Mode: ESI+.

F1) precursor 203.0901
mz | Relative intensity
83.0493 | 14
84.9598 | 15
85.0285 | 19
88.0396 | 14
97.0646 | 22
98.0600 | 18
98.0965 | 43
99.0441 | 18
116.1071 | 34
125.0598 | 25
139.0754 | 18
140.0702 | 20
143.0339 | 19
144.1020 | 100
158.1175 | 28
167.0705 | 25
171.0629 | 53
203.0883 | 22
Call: The ion is C9H15O5+. A better scan would help confirm this. Some main peaks are unassigned, so the spectrum may be mixed. It comes off at 31 s.

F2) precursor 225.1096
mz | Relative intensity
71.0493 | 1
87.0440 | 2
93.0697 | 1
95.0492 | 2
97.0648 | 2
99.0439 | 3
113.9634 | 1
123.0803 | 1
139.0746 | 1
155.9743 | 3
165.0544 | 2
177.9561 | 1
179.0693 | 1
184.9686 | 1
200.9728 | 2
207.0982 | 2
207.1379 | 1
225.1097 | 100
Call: Main product ions: 207.0982 C10H16NaO3+, 99.0439 C5H7O2+, 95.0492 C6H7O+. Likely formula C10H18O4 ([M+Na]+, ion C10H18NaO4+). It comes off at 31 s.

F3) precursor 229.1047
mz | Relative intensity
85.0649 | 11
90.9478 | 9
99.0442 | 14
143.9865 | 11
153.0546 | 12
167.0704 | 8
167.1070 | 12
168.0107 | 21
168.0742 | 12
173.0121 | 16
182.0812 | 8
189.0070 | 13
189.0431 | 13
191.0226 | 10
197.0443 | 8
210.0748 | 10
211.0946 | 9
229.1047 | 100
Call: Precursor loses H2O to 211.0946. By mass alone: 85.0649 C5H9O+. It comes off at 32 s.

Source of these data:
Source: Homo sapiens
Mass spectrometer: Q Exactive
Material: arm skin swab
Method: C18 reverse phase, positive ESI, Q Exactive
Time: day 3
Extract: ethanol-water (9:1)
